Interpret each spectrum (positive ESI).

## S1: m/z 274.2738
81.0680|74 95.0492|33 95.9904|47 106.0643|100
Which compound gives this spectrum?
Tentative composition C16H36NO2+. Elutes at 8.2 min.

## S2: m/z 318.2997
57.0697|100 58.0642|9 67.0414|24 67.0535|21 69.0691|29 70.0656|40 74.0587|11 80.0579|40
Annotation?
Tentative composition C18H40NO3+. Confidence 0.81. Elutes at 8.2 min.
Peak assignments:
  69.0691 C5H9+
  67.0535 C5H7+
  57.0697 C4H9+

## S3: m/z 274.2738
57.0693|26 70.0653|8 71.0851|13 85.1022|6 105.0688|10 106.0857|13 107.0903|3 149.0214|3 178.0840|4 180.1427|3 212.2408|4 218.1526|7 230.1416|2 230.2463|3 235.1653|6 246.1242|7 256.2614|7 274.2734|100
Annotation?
C16H36NO2+; most likely C16H35NO2 as [M+H]+. No structure assigned. Elutes at 8.2 min.

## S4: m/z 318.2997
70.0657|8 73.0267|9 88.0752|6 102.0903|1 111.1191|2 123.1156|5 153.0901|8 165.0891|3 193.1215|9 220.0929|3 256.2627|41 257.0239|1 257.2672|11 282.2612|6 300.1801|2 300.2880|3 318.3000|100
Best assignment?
C18H40NO3+; most likely C18H39NO3 as [M+H]+. No structure assigned. Confidence 0.75. Elutes at 8.2 min.
Peak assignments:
  318.3000 C18H40NO3+ precursor
  300.2880 C18H38NO2+ loss of H2O
  256.2627 C16H34NO+ loss of C2H6O2
  88.0752 C4H10NO+
  70.0657 C4H8N+

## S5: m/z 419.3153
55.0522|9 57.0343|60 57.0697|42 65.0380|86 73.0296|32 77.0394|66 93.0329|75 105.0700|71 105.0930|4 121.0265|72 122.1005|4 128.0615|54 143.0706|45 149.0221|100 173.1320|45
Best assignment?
C26H43O4+; most likely C26H42O4 as [M+H]+. No structure assigned. Confidence 0.82. Elutes at 8.2 min.
Possible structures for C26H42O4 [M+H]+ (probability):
  Diisononyl phthalate, CC(C)CCCCCCOC(=O)c1ccccc1C(=O)OCCCCCCC(C)C 11%
  Octyl decyl phthalate, CCCCCCCCCCOC(=O)c1ccccc1C(=O)OCCCCCCCC 4%
  Bis(3,5,5-trimethylhexyl) phthalate, CC(CCOC(=O)c1ccccc1C(=O)OCCC(C)CC(C)(C)C)CC(C)(C)C 4%
  Dinonyl phthalate, CCCCCCCCCOC(=O)c1ccccc1C(=O)OCCCCCCCCC 4%
  not listed 77%
Peak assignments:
  173.1320 C13H17+
  143.0706 C7H11O3+
  128.0615 C10H8+•
  105.0700 C8H9+
  93.0329 C6H5O+
  77.0394 C6H5+
  65.0380 C5H5+
  57.0697 C4H9+
  57.0343 C3H5O+

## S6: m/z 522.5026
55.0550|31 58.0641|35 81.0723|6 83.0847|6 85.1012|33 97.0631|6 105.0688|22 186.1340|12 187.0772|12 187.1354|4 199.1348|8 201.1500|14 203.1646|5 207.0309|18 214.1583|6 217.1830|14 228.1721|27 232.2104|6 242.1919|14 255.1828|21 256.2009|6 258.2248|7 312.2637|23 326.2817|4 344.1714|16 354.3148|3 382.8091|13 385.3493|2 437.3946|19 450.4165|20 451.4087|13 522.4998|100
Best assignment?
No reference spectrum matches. No confident formula. By mass alone: 85.1012 C6H13+, 83.0847 C6H11+, 55.0550 C4H7+. Elutes at 8.2 min.

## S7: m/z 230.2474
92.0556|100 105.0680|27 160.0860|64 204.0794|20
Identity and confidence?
Tentative composition C14H32NO+. Much of the strong signal is not assigned to this ion. Elutes at 8.2 min.

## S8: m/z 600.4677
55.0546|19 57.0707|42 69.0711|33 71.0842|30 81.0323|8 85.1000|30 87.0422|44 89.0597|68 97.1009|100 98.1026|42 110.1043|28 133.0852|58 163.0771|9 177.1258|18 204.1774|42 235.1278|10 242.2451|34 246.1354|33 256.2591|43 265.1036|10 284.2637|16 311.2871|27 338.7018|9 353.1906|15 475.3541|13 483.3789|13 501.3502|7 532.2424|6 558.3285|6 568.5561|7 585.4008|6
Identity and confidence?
[M+NH4]+ of C30H62O10; a weak lead is Polidocanol, CCCCCCCCCCCCOCCOCCOCCOCCOCCOCCOCCOCCOCCO or something close to it. Elutes at 8.2 min.

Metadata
Source: Tunicata
MS platform: 6545 Q-TOF LC/MS
Preparation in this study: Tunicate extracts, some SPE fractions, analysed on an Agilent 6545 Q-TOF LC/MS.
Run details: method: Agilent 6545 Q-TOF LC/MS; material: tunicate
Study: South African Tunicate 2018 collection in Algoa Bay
